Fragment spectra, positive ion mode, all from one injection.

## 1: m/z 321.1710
81.0710 38 C6H9+
95.0865 40 C7H11+
119.0860 41 C9H11+
123.0811 38
133.1018 39
159.1169 43 C12H15+ (C6H10O5 lost)
173.0967 41 C12H13O+ (C6H12O4 lost)
187.1126 39 C13H15O+ (C5H10O4 lost)
201.0919 44 C13H13O2+ (C5H12O3 lost)
201.1287 38 C14H17O+ (C4H8O4 lost)
215.1427 39 C15H19O+ (C3H6O4 lost)
243.1383 50 C16H19O2+ (C2H6O3 lost)
261.1123 50 C15H17O4+ (C3H8O lost)
261.1492 43 C16H21O3+ (C2H4O2 lost)
275.1653 38 C17H23O3+ (CH2O2 lost)
290.1045 40
303.1600 46 C18H23O4+ (H2O lost)
321.1710 100 C18H25O5+ (precursor)
-> Likely formula C18H24O5 ([M+H]+, ion C18H25O5+). Retention 8.3 min.

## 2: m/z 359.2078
59.0503 100 C3H7O+
81.0345 21 C5H5O+
83.0501 17 C5H7O+
87.0450 18 C4H7O2+
97.0656 16 C6H9O+
107.0865 11 C8H11+
109.0292 44 C6H5O2+
111.0448 28 C6H7O2+
115.0762 11 C6H11O2+
123.0812 12
125.0240 26 C6H5O3+
127.0396 16 C6H7O3+
139.0759 14 C8H11O2+
149.0601 13 C9H9O2+
167.0708 26 C9H11O3+ (C9H20O4 lost)
185.0815 11 C9H13O4+ (C9H18O3 lost)
241.2361 24
359.2059 46 C18H31O7+ (precursor)
-> Likely formula C18H30O7 ([M+H]+, ion C18H31O7+). Retention 8.3 min.

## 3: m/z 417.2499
57.0348 11 C3H5O+
59.0503 100 C3H7O+
81.0345 11 C5H5O+
81.0709 11 C6H9+
83.0503 14 C5H7O+
87.0452 11 C4H7O2+
95.0865 15 C7H11+
97.0656 15 C6H9O+
107.0865 10 C8H11+
109.0293 25 C6H5O2+
109.0657 10 C7H9O+
111.0450 15 C6H7O2+
115.0762 11 C6H11O2+
117.0920 13 C6H13O2+
123.0810 12
125.0240 17 C6H5O3+
167.0709 21 C9H11O3+
417.2489 32 C21H37O8+ (precursor)
-> Ion formula probably C21H37O8+. Retention 8.5 min.

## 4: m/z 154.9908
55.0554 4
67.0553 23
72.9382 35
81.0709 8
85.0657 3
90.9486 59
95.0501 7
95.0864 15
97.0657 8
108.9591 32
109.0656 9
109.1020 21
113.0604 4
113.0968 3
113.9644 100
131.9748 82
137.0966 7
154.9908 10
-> Reads as iron adduct ion (FeC4H7N2O+). Retention 8.3 min.

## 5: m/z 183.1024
67.0553 12 C5H7+ (C5H8O3 lost)
72.9381 14
81.0709 15 C6H9+ (C4H6O3 lost)
90.9486 18
95.0864 52 C7H11+ (C3H4O3 lost)
109.0656 18 C7H9O+ (C3H6O2 lost)
109.1020 30 C8H13+ (C2H2O3 lost)
113.9644 75
118.9680 11
119.0862 12 C9H11+ (CH2O2 + H2O lost)
123.0811 100
131.9749 63
137.0966 47
141.9592 12
155.1072 84 C9H15O2+ (CO lost)
159.9698 28
165.0916 13 C10H13O2+ (H2O lost)
183.1023 29 C10H15O3+ (precursor)
-> Likely formula C10H14O3 ([M+H]+, ion C10H15O3+). Retention 8.6 min.

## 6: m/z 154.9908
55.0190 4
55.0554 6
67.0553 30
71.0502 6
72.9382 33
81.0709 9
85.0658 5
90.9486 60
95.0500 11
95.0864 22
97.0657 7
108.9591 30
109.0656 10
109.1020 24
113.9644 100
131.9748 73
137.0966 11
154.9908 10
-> Reads as iron adduct ion (FeC4H7N2O+). Retention 8.5 min.

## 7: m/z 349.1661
107.0865 39 C8H11+
109.0657 34 C7H9O+
123.0811 43
145.1018 34 C11H13+
157.1019 40 C12H13+ (C7H12O6 lost)
171.1178 34 C13H15+ (C6H10O6 lost)
173.0967 35 C12H13O+ (C7H12O5 lost)
175.1122 34 C12H15O+ (C7H10O5 lost)
187.1124 38 C13H15O+ (C6H10O5 lost)
215.1084 44 C14H15O2+ (C5H10O4 lost)
225.1281 37 C16H17O+ (C3H8O5 lost)
229.1235 58 C15H17O2+ (C4H8O4 lost)
243.1389 44 C16H19O2+ (C3H6O4 lost)
271.1345 56 C17H19O3+ (C2H6O3 lost)
285.1493 37 C18H21O3+ (CH2O2 + H2O lost)
289.1451 38 C17H21O4+ (C2H4O2 lost)
331.1551 47 C19H23O5+ (H2O lost)
349.1658 100 C19H25O6+ (precursor)
-> Likely formula C19H24O6 ([M+H]+, ion C19H25O6+). Retention 8.2 min.

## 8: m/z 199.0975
55.0189 7 C3H3O+ (C7H12O3 lost)
55.9356 4
74.0976 4
83.0865 6 C6H11+ (C4H4O4 lost)
91.0552 5 C7H7+ (C3H8O4 lost)
93.0708 17 C7H9+ (C3H6O4 lost)
111.0448 4
111.0812 21 C7H11O+ (C3H4O3 lost)
115.0397 5 C5H7O3+ (C5H8O lost)
121.0655 8 C8H9O+ (C2H6O3 lost)
123.0811 4
128.9514 8
139.0759 100 C8H11O2+ (C2H4O2 lost)
140.0792 6
146.9619 10
153.9565 4
167.0709 46 C9H11O3+ (CH4O lost)
168.0741 4
-> Likely formula C10H14O4 ([M+H]+, ion C10H15O4+). Retention 8.2 min.

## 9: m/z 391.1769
81.0708 16 C6H9+
83.0501 16 C5H7O+
95.0865 16 C7H11+
97.0655 21 C6H9O+
109.0656 22 C7H9O+
123.0811 23
135.0813 16 C9H11O+
149.0238 100 C8H5O3+
157.1020 17 C12H13+
171.1173 17 C13H15+
225.1283 15 C16H17O+ (C5H10O6 lost)
271.1339 20 C17H19O3+ (C4H8O4 lost)
285.1493 19 C18H21O3+ (C3H6O4 lost)
299.1289 16 C18H19O4+ (C3H8O3 lost)
313.1446 21 C19H21O4+ (C2H6O3 lost)
331.1559 21 C19H23O5+ (C2H4O2 lost)
373.1657 17 C21H25O6+ (H2O lost)
391.1730 47 C21H27O7+ (precursor)
-> Likely formula C21H26O7 ([M+H]+, ion C21H27O7+). Retention 8.4 min.
Chance of each structure for C21H26O7 [M+H]+: Salvinorin B, COC(=O)C1CC(O)C(=O)C2C1(C)CCC1C(=O)OC(c3ccoc3)CC12C, p=46% | not listed, p=54%

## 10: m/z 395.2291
57.0346 14 C3H5O+
59.0503 81 C3H7O+
69.0347 17 C4H5O+
81.0345 48 C5H5O+
83.0502 21 C5H7O+
85.0295 29 C4H5O2+
87.0451 21 C4H7O2+
97.0293 12 C5H5O2+
101.0606 100 C5H9O2+
113.0605 53 C6H9O2+
117.0919 13 C6H13O2+
127.0399 17 C6H7O3+
139.0759 27 C8H11O2+
143.0708 73 C7H11O3+
159.1027 15 C8H15O3+
167.0710 71 C9H11O3+
177.1132 13 C8H17O4+
185.0816 34 C9H13O4+
-> Ion formula probably C18H35O9+. Retention 8.7 min.

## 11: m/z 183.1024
67.0553 12 C5H7+ (C5H8O3 lost)
72.9381 13
81.0709 16 C6H9+ (C4H6O3 lost)
90.9486 18
95.0864 53 C7H11+ (C3H4O3 lost)
105.0708 12 C8H9+ (C2H6O3 lost)
109.0656 18 C7H9O+ (C3H6O2 lost)
109.1020 15 C8H13+ (C2H2O3 lost)
113.9645 72
119.0863 21 C9H11+ (CH2O2 + H2O lost)
123.0811 100
131.9748 61
137.0966 60
141.9594 12
151.0759 31 C9H11O2+ (CH4O lost)
159.9697 24
165.0917 27 C10H13O2+ (H2O lost)
183.1024 32 C10H15O3+ (precursor)
-> Likely formula C10H14O3 ([M+H]+, ion C10H15O3+). Retention 8.2 min.

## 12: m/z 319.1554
91.0551 23 C7H7+
95.0866 23 C7H11+
97.0657 34 C6H9O+
99.0449 32 C5H7O2+
107.0865 24 C8H11+
123.0811 26
171.1171 28 C13H15+ (C5H8O5 lost)
199.1129 30 C14H15O+ (C4H8O4 lost)
213.1285 30 C15H17O+ (C3H6O4 lost)
231.1381 25 C15H19O2+ (C3H4O3 lost)
241.1235 29 C16H17O2+ (C2H6O3 lost)
245.1167 23 C15H17O3+ (C3H6O2 lost)
255.1386 23 C17H19O2+ (CH2O2 + H2O lost)
259.1331 45 C16H19O3+ (C2H4O2 lost)
273.1495 32 C17H21O3+ (CH2O2 lost)
301.1449 35 C18H21O4+ (H2O lost)
301.1812 28
319.1547 100 C18H23O5+ (precursor)
-> Ion formula probably C18H23O5+. Retention 8.3 min.
Chance of each structure for C18H22O5 [M+H]+: Laurycolactone A, CC1=CC(=O)C2(C)C1CC(=O)C1(C)C3C(=O)OC(C3C)C(O)C21, p=15% | 3-hydroxy-5,17-dioxo-4,5-secoestra-2,10-diene-3-oic acid, CC12CCC3C(=CC=C(O)C(=O)O)C(=O)CCC3C1CCC2=O, p=7% | not listed, p=78%

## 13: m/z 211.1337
81.0710 29 C6H9+ (C6H10O3 lost)
95.0865 32 C7H11+ (C5H8O3 lost)
105.0708 22 C8H9+ (C4H10O3 lost)
107.0864 37 C8H11+ (C4H8O3 lost)
109.0657 45 C7H9O+ (C5H10O2 lost)
119.0864 27 C9H11+ (C3H8O3 lost)
123.0812 49
133.1018 46
135.0812 34 C9H11O+ (C3H8O2 lost)
137.0604 28 C8H9O2+ (C4H10O lost)
137.0966 38
147.1176 25 C11H15+ (CH2O2 + H2O lost)
151.0761 49 C9H11O2+ (C3H8O lost)
151.1124 100 C10H15O+ (C2H4O2 lost)
179.0711 53
179.1072 29 C11H15O2+ (CH4O lost)
193.1230 35 C12H17O2+ (H2O lost)
211.1338 26 C12H19O3+ (precursor)
-> Likely formula C12H18O3 ([M+H]+, ion C12H19O3+). Retention 8.2 min.
Chance of each structure for C12H18O3 [M+H]+: Jasmonic acid, CCC=CCC1C(=O)CCC1CC(=O)O, p=16% | CCC=C(C)CC1OC(=O)C(C)=C1OC, p=10% | not listed, p=74%

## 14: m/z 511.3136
57.0347 13 C3H5O+
59.0503 100 C3H7O+
81.0345 34 C5H5O+
83.0501 12 C5H7O+
87.0450 23 C4H7O2+
97.0657 12 C6H9O+
101.0606 51 C5H9O2+
109.0292 30 C6H5O2+
111.0449 12 C6H7O2+
113.0603 16 C6H9O2+
115.0760 17 C6H11O2+
117.0916 19 C6H13O2+
127.0395 14 C6H7O3+
139.0758 23 C8H11O2+
143.0708 19 C7H11O3+
167.0708 53 C9H11O3+
185.0816 12 C9H13O4+
417.2476 17 C21H37O8+ (C3H10O3 lost)
-> Ion formula probably C24H47O11+. Retention 8.7 min.

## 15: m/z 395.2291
59.0503 96 C3H7O+
69.0346 30 C4H5O+
73.0659 45 C4H9O+
81.0345 44 C5H5O+
83.0503 30 C5H7O+
85.0294 35 C4H5O2+
87.0452 30 C4H7O2+
99.0450 22 C5H7O2+
101.0606 100 C5H9O2+
107.0865 21 C8H11+
109.0657 21 C7H9O+
113.0606 62 C6H9O2+
127.0397 29 C6H7O3+
139.0760 33 C8H11O2+
143.0708 77 C7H11O3+
167.0710 92 C9H11O3+
185.0815 34 C9H13O4+
317.1397 22
-> Ion formula probably C18H35O9+. Retention 8.3 min.

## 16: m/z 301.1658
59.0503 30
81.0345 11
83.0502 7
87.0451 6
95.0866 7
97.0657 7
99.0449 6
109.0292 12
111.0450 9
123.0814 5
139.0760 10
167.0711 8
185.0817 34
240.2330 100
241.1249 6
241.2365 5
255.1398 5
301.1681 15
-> Ion formula probably C15H25O6+. Retention 8.2 min.

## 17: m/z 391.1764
57.0710 16 C4H9+
81.0709 17 C6H9+
93.0708 16 C7H9+
95.0865 17 C7H11+
97.0657 19 C6H9O+
107.0865 19 C8H11+
109.0657 17 C7H9O+
109.1020 16 C8H13+
119.0862 16 C9H11+
123.0810 22
149.0239 100 C8H5O3+
253.1234 16 C17H17O2+ (C4H10O5 lost)
271.1334 20 C17H19O3+ (C4H8O4 lost)
313.1447 17 C19H21O4+ (C2H6O3 lost)
331.1541 20 C19H23O5+ (C2H4O2 lost)
341.1393 17 C20H21O5+ (CH6O2 lost)
373.1646 18 C21H25O6+ (H2O lost)
391.1747 61 C21H27O7+ (precursor)
-> Likely formula C21H26O7 ([M+H]+, ion C21H27O7+). Retention 8.6 min.

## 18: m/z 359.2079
57.0346 10 C3H5O+
59.0503 100 C3H7O+
75.0452 7 C3H7O2+
81.0346 19 C5H5O+
83.0502 14 C5H7O+
87.0450 17 C4H7O2+
97.0659 7 C6H9O+
109.0292 33 C6H5O2+
111.0450 20 C6H7O2+
115.0759 8 C6H11O2+
125.0239 25 C6H5O3+
127.0396 12 C6H7O3+
139.0758 10 C8H11O2+
149.0605 6 C9H9O2+
167.0710 18 C9H11O3+ (C9H20O4 lost)
185.0818 10 C9H13O4+ (C9H18O3 lost)
243.1230 7 C12H19O5+ (C6H12O2 lost)
359.2090 51 C18H31O7+ (precursor)
-> Likely formula C18H30O7 ([M+H]+, ion C18H31O7+). Retention 8.6 min.

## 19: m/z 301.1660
57.0346 8 C3H5O+
59.0503 70 C3H7O+
81.0345 30 C5H5O+
83.0502 13 C5H7O+
87.0450 15 C4H7O2+
97.0658 8 C6H9O+
99.0450 9 C5H7O2+
109.0293 23 C6H5O2+ (C9H20O4 lost)
111.0450 16 C6H7O2+ (C9H18O4 lost)
125.0240 10 C6H5O3+ (C9H20O3 lost)
127.0395 10 C6H7O3+ (C9H18O3 lost)
139.0758 22 C8H11O2+ (C7H14O4 lost)
149.0605 8 C9H9O2+ (C6H16O4 lost)
167.0710 17 C9H11O3+ (C6H14O3 lost)
185.0816 100 C9H13O4+ (C6H12O2 lost)
225.1129 10 C12H17O4+ (C3H8O2 lost)
240.2333 7
301.1665 51 C15H25O6+ (precursor)
-> Likely formula C15H24O6 ([M+H]+, ion C15H25O6+). Retention 8.5 min.
Chance of each structure for C15H24O6 [M+H]+: CC1(C)OC2C3OC(C)(C)OC3C3OC(C)(C)OC3C2O1, p=14% | C=CCOCC1OC2OC(C)(C)OC2C2OC(C)(C)OC12, p=4% | not listed, p=82%

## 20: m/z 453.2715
57.0346 20 C3H5O+
59.0503 100 C3H7O+
69.0346 17 C4H5O+
81.0345 48 C5H5O+
83.0502 17 C5H7O+
85.0294 29 C4H5O2+
87.0450 27 C4H7O2+
101.0606 88 C5H9O2+
109.0292 24 C6H5O2+
113.0605 30 C6H9O2+
115.0761 20 C6H11O2+
117.0918 21 C6H13O2+
127.0396 14 C6H7O3+
139.0759 26 C8H11O2+
143.0709 57 C7H11O3+
167.0709 81 C9H11O3+
185.0817 25 C9H13O4+
359.2087 18 C18H31O7+ (C3H10O3 lost)
-> Likely formula C21H40O10 ([M+H]+, ion C21H41O10+). Retention 8.6 min.

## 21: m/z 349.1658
91.0550 36 C7H7+
95.0865 34 C7H11+
107.0864 31 C8H11+
109.1019 31 C8H13+
119.0860 28 C9H11+
121.1020 30
123.0812 52
173.0971 26 C12H13O+ (C7H12O5 lost)
201.0918 29 C13H13O2+ (C6H12O4 lost)
229.1233 35 C15H17O2+ (C4H8O4 lost)
243.1390 37 C16H19O2+ (C3H6O4 lost)
271.1339 46 C17H19O3+ (C2H6O3 lost)
289.1447 36 C17H21O4+ (C2H4O2 lost)
303.1602 29 C18H23O4+ (CH2O2 lost)
317.1393 37 C18H21O5+ (CH4O lost)
331.1587 28 C19H23O5+ (H2O lost)
331.1909 32
349.1654 100 C19H25O6+ (precursor)
-> Likely formula C19H24O6 ([M+H]+, ion C19H25O6+). Retention 8.6 min.

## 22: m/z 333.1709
107.0864 30 C8H11+
109.0657 29 C7H9O+
119.0861 26 C9H11+
121.1019 28
123.0810 47
157.1014 28 C12H13+ (C7H12O5 lost)
171.1173 29 C13H15+ (C6H10O5 lost)
199.1132 26 C14H15O+ (C5H10O4 lost)
213.1286 33 C15H17O+ (C4H8O4 lost)
227.1079 30 C15H15O2+ (C4H10O3 lost)
227.1451 28 C16H19O+ (C3H6O4 lost)
245.1547 26 C16H21O2+ (C3H4O3 lost)
255.1407 39 C17H19O2+ (C2H6O3 lost)
270.2799 88
273.1494 51 C17H21O3+ (C2H4O2 lost)
287.1646 42 C18H23O3+ (CH2O2 lost)
315.1600 37 C19H23O4+ (H2O lost)
333.1710 100 C19H25O5+ (precursor)
-> Ion formula C19H25O5+; adduct and structure open. Retention 8.7 min.

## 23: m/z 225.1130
81.0345 42 C5H5O+ (C7H12O3 lost)
93.0709 95 C7H9+ (C5H8O4 lost)
95.0865 47 C7H11+ (C5H6O4 lost)
109.0293 93 C6H5O2+ (C6H12O2 lost)
109.1020 46 C8H13+ (C4H4O4 lost)
119.0864 48 C9H11+ (C3H6O4 lost)
121.0656 56 C8H9O+ (C4H8O3 lost)
121.1020 100
123.0812 60
137.0967 48
139.0760 53 C8H11O2+ (C4H6O2 lost)
151.0760 42 C9H11O2+ (C3H6O2 lost)
165.0555 92 C9H9O3+ (C3H8O lost)
165.0917 76 C10H13O2+ (C2H4O2 lost)
167.0714 39 C9H11O3+ (C3H6O lost)
179.1074 42 C11H15O2+ (CH2O2 lost)
206.1548 50
225.1128 77 C12H17O4+ (precursor)
-> Likely formula C12H16O4 ([M+H]+, ion C12H17O4+). Retention 8.6 min.

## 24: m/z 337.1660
59.0504 37 C3H7O+
95.0865 36 C7H11+
97.0658 47 C6H9O+
107.0865 36 C8H11+
109.0655 54 C7H9O+
113.0605 35 C6H9O2+
119.0865 37 C9H11+
121.1015 36
123.0812 68
159.1177 35 C12H15+ (C6H10O6 lost)
171.1170 45 C13H15+ (C5H10O6 lost)
217.1227 40 C14H17O2+ (C4H8O4 lost)
231.1024 44 C14H15O3+ (C4H10O3 lost)
231.1374 36 C15H19O2+ (C3H6O4 lost)
259.1340 55 C16H19O3+ (C2H6O3 lost)
277.1427 35 C16H21O4+ (C2H4O2 lost)
319.1564 51 C18H23O5+ (H2O lost)
337.1658 100 C18H25O6+ (precursor)
-> Ion formula probably C18H25O6+. Retention 8.3 min.

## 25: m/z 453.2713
57.0346 18 C3H5O+
59.0503 96 C3H7O+
69.0346 20 C4H5O+
81.0345 49 C5H5O+
83.0502 20 C5H7O+
85.0294 30 C4H5O2+
87.0450 31 C4H7O2+
101.0606 100 C5H9O2+
109.0292 24 C6H5O2+
113.0604 36 C6H9O2+
115.0762 26 C6H11O2+
117.0918 19 C6H13O2+
139.0759 33 C8H11O2+
143.0708 67 C7H11O3+
167.0710 78 C9H11O3+
185.0818 26 C9H13O4+
225.1108 17 C12H17O4+
359.2097 21 C18H31O7+ (C3H10O3 lost)
-> Likely formula C21H40O10 ([M+H]+, ion C21H41O10+). Retention 8.5 min.

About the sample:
Listed for the study as a whole: Synechococcus, environmental samples
Mass spectrometer: Q Exactive
Method: Pos mode, MS2
Data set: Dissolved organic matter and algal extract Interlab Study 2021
Keywords: Marine water, Phytoplankton
